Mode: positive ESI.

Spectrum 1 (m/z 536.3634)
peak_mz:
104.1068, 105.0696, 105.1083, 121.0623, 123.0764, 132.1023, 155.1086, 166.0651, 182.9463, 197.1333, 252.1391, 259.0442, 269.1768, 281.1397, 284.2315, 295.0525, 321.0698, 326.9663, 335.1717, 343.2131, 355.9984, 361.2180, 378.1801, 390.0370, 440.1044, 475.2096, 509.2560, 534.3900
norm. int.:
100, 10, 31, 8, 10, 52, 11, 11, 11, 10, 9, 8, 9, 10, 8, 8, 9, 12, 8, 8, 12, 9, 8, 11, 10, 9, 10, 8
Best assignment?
[M+H]+ of C30H49NO7; a weak lead is LDGCC 20:5, CCC=CCC=CCC=CCC=CCC=CCCCC(=O)OCC(O)COC(OCC[N+](C)(C)C)C(=O)[O-] or something close to it. A better scan would help confirm this. RT 6.0 min.
Structure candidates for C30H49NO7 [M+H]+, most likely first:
- LDGCC 20:5, CCC=CCC=CCC=CCC=CCC=CCCCC(=O)OCC(O)COC(OCC[N+](C)(C)C)C(=O)[O-] (0.10)
- something else (0.90)
Assigned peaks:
- 104.1068 = C5H14NO+
- 105.0696 = C8H9+
- 132.1023 = C6H14NO2+
- 166.0651 = C12H8N+
- 197.1333 = C15H17+
- 252.1391 = C17H18NO+
- 269.1768 = C15H25O4+
- 281.1397 = C15H21O5+
- 343.2131 = C18H31O6+
- 361.2180 = C18H33O7+

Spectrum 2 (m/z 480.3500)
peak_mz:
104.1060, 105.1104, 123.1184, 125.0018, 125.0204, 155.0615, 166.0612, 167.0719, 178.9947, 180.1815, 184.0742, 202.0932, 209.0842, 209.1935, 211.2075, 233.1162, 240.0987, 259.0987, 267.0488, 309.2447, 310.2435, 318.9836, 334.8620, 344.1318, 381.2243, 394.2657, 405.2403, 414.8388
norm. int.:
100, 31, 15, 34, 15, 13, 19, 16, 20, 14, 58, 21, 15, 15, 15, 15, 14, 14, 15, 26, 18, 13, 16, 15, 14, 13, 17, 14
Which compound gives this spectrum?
Composition C24H51NO6P+; not identified further. A better scan would help confirm this. RT 6.0 min.

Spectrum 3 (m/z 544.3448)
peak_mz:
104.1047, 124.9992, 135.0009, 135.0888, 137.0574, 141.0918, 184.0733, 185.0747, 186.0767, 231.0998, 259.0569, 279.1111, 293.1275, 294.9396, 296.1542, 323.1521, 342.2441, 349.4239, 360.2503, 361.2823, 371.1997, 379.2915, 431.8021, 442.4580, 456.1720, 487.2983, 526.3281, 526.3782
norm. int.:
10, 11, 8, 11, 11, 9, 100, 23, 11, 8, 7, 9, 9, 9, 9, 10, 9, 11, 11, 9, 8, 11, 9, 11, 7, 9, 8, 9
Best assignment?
A weak lead: LPC 20:4, C28H50NO7P, [M+H]+. RT 6.0 min.
Assigned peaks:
- 124.9992 = C2H6O4P+
- 141.0918 = C8H13O2+
- 184.0733 = C5H15NO4P+
- 293.1275 = C16H22O3P+
- 342.2441 = C15H37NO5P+
- 371.1997 = C19H32O5P+
- 526.3281 = C28H49NO6P+ loss of H2O

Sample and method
Sample origin: Acropora yongei
MS platform: maXis
Material: coral tissue extract
Extract: 70% methanol
Method: C18 UPLC, positive ESI, maXis Q-TOF
Project: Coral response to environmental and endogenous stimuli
Keywords: coral, bleaching, growth, ontogeny
Accession: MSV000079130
